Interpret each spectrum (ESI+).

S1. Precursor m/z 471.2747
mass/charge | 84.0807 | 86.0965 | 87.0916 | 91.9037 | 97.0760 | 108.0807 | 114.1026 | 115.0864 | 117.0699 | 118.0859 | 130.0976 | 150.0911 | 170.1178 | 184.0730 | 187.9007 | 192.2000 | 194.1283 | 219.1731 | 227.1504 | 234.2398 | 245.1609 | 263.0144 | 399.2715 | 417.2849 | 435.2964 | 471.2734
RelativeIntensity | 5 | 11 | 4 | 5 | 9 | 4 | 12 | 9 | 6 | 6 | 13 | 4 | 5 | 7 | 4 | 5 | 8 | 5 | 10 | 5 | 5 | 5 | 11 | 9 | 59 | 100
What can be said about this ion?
Neutral losses: HCl to 435.2964. Small ions: 170.1178 C9H16NO2+, 118.0859 C5H12NO2+, 117.0699 C9H9+, 115.0864 C5H11N2O+, 108.0807 C7H10N+, 97.0760 C5H9N2+, 87.0916 C4H11N2+, 86.0965 C5H12N+, 84.0807 C5H10N+. Elutes at 188 s.

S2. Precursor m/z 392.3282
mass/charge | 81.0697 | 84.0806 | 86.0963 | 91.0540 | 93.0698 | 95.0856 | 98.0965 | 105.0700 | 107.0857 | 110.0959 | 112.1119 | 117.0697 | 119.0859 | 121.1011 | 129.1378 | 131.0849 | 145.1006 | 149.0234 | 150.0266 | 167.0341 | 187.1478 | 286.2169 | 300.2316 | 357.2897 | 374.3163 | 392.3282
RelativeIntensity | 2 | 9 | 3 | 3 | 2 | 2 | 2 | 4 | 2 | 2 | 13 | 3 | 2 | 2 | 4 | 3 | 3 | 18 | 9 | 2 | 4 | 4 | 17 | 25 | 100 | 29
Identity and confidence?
Tentative composition C23H42N3O2+. Confidence 0.59. Elutes at 189 s.
Assigned peaks: 84.0806 = C5H10N+; 105.0700 = C8H9+; 112.1119 = C7H14N+; 187.1478 = C14H19+; 300.2316 = C20H30NO+ (C3H12N2O lost); 357.2897 = C23H37N2O+ (H2O + NH3 lost); 374.3163 = C23H40N3O+ (H2O lost); 392.3282 = C23H42N3O2+ precursor

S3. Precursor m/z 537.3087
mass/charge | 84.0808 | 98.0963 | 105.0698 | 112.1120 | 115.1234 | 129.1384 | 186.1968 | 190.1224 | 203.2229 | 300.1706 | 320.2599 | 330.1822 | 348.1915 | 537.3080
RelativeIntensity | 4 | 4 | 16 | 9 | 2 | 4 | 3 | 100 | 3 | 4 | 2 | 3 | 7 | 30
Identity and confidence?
Tentative composition C30H41N4O5+. Confidence 0.78. Elutes at 191 s.
Assigned peaks: 84.0808 = C5H10N+; 105.0698 = C8H9+; 112.1120 = C7H14N+; 190.1224 = C12H16NO+; 300.1706 = C17H22N3O2+; 348.1915 = C18H26N3O4+; 537.3080 = C30H41N4O5+ precursor

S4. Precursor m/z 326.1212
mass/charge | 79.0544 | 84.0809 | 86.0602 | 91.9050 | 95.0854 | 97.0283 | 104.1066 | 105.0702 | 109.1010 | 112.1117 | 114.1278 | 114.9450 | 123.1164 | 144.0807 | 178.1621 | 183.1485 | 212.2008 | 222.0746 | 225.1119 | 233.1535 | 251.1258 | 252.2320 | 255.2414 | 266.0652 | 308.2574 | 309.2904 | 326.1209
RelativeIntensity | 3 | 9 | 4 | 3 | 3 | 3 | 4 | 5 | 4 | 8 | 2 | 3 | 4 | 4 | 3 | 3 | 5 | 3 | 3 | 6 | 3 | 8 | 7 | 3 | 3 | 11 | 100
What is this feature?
Small ions: 144.0807 C10H10N+, 123.1164 C9H15+, 114.1278 C7H16N+, 112.1117 C7H14N+, 109.1010 C8H13+, 105.0702 C8H9+, 104.1066 C5H14NO+, 95.0854 C7H11+, 86.0602 C4H8NO+, 84.0809 C5H10N+, 79.0544 C6H7+. Elutes at 193 s.

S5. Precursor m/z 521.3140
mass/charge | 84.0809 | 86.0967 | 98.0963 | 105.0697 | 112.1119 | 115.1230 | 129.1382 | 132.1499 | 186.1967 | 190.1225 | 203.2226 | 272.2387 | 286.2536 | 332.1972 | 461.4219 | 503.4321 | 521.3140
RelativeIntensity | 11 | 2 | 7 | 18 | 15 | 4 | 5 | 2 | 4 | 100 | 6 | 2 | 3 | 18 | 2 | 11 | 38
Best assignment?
Small ions: 112.1119 C7H14N+, 105.0697 C8H9+, 98.0963 C6H12N+, 84.0809 C5H10N+. Elutes at 194 s.

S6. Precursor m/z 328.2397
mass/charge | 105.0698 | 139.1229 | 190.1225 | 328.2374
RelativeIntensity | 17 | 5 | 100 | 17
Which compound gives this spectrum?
Ranked ion formulas (unconfirmed): C20H30N3O+ 0.25. Small ions: 139.1229 C8H15N2+, 105.0698 C8H9+. Elutes at 195 s.

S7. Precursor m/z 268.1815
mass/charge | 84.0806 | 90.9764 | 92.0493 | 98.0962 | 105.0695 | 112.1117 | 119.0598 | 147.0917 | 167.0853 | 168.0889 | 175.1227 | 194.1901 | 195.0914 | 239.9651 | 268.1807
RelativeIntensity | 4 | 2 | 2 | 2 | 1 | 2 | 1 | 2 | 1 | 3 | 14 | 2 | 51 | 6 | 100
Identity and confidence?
Tentatively 1,1-diethyl-2,3-diphenylguanidine, CCN(CC)C(=Nc1ccccc1)Nc1ccccc1 (C17H21N3, [M+H]+). Confidence 0.66. Elutes at 196 s.
Assigned peaks: 84.0806 = C5H10N+; 92.0493 = C6H6N+; 112.1117 = C7H14N+; 175.1227 = C11H15N2+ (C6H7N lost); 195.0914 = C13H11N2+ (C4H11N lost); 268.1807 = C17H22N3+ precursor
Candidates for C17H21N3 [M+H]+, with the chance of each: 0.66 1,1-diethyl-2,3-diphenylguanidine, CCN(CC)C(=Nc1ccccc1)Nc1ccccc1; 0.34 something else

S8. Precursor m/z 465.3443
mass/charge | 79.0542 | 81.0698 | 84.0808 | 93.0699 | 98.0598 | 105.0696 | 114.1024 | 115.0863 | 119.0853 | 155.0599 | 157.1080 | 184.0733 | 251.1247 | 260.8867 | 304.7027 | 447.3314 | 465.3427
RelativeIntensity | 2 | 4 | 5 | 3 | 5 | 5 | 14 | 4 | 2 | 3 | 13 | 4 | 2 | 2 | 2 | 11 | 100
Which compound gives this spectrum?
Tentative composition C25H45N4O4+. Confidence 0.65. Elutes at 196 s.
Assigned peaks: 79.0542 = C6H7+; 81.0698 = C6H9+; 84.0808 = C5H10N+; 93.0699 = C7H9+; 98.0598 = C5H8NO+; 105.0696 = C8H9+; 114.1024 = C5H12N3+; 115.0863 = C5H11N2O+; 119.0853 = C9H11+; 155.0599 = C10H7N2+; 157.1080 = C6H13N4O+; 447.3314 = C25H43N4O3+ (H2O lost); 465.3427 = C25H45N4O4+ precursor

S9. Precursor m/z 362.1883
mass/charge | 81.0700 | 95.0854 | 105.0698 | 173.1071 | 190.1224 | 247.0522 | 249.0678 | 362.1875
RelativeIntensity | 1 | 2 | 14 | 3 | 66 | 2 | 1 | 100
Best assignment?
Ranked ion formulas (unconfirmed): C20H29NO3P+ 0.15; C21H29ClNO2+ 0.11. Small ions: 105.0698 C8H9+. Elutes at 197 s.

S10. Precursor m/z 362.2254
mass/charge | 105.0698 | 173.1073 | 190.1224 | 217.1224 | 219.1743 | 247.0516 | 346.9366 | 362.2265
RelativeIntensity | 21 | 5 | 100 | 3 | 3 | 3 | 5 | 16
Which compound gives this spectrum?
Ranked ion formulas (unconfirmed): C21H33NO2P+ 0.19; C20H32N3OS+ 0.08. Small ions: 105.0698 C8H9+. Elutes at 198 s.

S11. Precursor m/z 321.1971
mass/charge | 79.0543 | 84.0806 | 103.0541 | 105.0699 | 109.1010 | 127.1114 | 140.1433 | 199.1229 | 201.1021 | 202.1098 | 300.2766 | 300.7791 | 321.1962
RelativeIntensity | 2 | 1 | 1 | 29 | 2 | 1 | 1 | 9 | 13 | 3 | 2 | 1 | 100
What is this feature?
Tentative composition C21H25N2O+. Confidence 0.81. Elutes at 201 s.
Assigned peaks: 79.0543 = C6H7+; 84.0806 = C5H10N+; 105.0699 = C8H9+; 109.1010 = C8H13+; 199.1229 = C13H15N2+; 201.1021 = C12H13N2O+; 202.1098 = C12H14N2O+•; 321.1962 = C21H25N2O+ precursor

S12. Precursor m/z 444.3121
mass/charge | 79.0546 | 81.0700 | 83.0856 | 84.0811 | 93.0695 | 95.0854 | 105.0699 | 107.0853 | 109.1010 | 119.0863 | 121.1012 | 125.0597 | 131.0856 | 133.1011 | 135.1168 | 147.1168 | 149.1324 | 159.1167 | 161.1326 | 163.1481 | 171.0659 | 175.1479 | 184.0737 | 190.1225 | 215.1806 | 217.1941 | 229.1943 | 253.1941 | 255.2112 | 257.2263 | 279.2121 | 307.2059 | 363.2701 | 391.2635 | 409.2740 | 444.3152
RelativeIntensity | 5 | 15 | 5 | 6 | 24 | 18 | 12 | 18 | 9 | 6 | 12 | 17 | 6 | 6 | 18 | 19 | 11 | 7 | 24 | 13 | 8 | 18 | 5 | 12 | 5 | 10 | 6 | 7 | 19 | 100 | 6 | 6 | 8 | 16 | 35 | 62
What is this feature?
Ranked ion formulas (unconfirmed): C27H42NO4+ 0.54. If C27H42NO4+: main product ions: 409.2740 C27H37O3+, 391.2635 C27H35O2+, 363.2701 C26H35O+, 279.2121 C21H27+, 257.2263 C19H29+, 255.2112 C19H27+, 253.1941 C19H25+, 229.1943 C17H25+, 217.1941 C16H25+, 215.1806 C16H23+, 190.1225 C12H16NO+, 175.1479 C13H19+, 171.0659 C8H11O4+, 163.1481 C12H19+, 161.1326 C12H17+, 159.1167 C12H15+, 149.1324 C11H17+, 147.1168 C11H15+, 135.1168 C10H15+, 133.1011 C10H13+, 131.0856 C10H11+, 125.0597 C7H9O2+, 121.1012 C9H13+, 119.0863 C9H11+, 109.1010 C8H13+, 107.0853 C8H11+, 105.0699 C8H9+, 95.0854 C7H11+, 93.0695 C7H9+, 84.0811 C5H10N+, 83.0856 C6H11+, 81.0700 C6H9+, 79.0546 C6H7+. Neutral losses: H2O + NH3 to 409.2740. Elutes at 202 s.

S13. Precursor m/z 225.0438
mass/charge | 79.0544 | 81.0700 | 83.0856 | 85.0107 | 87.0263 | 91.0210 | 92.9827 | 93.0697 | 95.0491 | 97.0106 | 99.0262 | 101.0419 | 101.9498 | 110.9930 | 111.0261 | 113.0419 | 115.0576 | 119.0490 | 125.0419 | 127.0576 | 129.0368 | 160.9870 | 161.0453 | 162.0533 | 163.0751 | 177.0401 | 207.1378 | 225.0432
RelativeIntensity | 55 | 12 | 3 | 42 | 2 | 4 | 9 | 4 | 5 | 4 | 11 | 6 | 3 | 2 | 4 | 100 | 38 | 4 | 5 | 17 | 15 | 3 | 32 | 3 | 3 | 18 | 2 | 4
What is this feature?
Ranked ion formulas (unconfirmed): C8H9N4O2S+ 0.37; C7H13O6S+ 0.17. Neutral losses: CH4S to 177.0401. Small ions: 81.0700 C6H9+, 79.0544 C6H7+. Elutes at 202 s.

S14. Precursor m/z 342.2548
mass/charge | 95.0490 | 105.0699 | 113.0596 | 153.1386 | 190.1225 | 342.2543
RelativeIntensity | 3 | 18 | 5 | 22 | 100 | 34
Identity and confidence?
Ranked ion formulas (unconfirmed): C21H32N3O+ 0.21. Small ions: 153.1386 C9H17N2+, 105.0699 C8H9+. Elutes at 202 s.

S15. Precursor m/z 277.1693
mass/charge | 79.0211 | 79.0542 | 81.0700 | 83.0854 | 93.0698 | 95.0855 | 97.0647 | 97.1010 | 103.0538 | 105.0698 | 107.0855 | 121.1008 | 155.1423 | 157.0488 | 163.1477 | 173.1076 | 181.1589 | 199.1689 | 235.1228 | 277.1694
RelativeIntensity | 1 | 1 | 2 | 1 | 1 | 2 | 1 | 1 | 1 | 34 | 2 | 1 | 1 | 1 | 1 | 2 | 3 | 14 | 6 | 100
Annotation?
Tentative composition C19H21N2+. Confidence 0.74. Elutes at 203 s.
Assigned peaks: 79.0542 = C6H7+; 81.0700 = C6H9+; 95.0855 = C7H11+; 105.0698 = C8H9+; 107.0855 = C8H11+; 173.1076 = C11H13N2+; 235.1228 = C16H15N2+ (C3H6 lost); 277.1694 = C19H21N2+ precursor

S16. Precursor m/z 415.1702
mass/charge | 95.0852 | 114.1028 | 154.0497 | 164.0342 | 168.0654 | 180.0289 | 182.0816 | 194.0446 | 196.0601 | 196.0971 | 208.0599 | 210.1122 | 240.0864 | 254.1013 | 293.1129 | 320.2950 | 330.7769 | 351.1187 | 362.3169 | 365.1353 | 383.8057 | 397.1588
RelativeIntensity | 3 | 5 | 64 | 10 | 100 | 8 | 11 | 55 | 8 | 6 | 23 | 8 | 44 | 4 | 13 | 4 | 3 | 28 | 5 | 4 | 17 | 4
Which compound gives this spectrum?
Ranked ion formulas (unconfirmed): C18H27N2O9+ 0.50. The first would be C18H26N2O9 as [M+H]+. If C18H27N2O9+: fragment formulas: 365.1353 C17H21N2O7+, 351.1187 C16H19N2O7+, 293.1129 C14H17N2O5+, 240.0864 C11H14NO5+, 210.1122 C11H16NO3+, 208.0599 C10H10NO4+, 196.0971 C10H14NO3+, 196.0601 C9H10NO4+, 194.0446 C9H8NO4+, 182.0816 C9H12NO3+, 180.0289 C8H6NO4+, 168.0654 C8H10NO3+, 164.0342 C8H6NO3+, 154.0497 C7H8NO3+. Elutes at 204 s.

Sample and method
Organism: Tunicata
MS platform: Q Exactive
Preparation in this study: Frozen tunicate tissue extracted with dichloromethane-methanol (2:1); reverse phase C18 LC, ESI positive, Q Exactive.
Study design: Didemnid tunicates were collected around Algoa Bay, extracted for untargeted LC-MS/MS. The data were used for feature-based molecular networking and GNPS ion identity networking to explore natural products across tunicate species and sites.
Method: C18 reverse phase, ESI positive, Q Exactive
Extract: dichloromethane-methanol (2:1)
Material: tunicate tissue
Title: IIN OSU South African Tunicate samples curated
Repository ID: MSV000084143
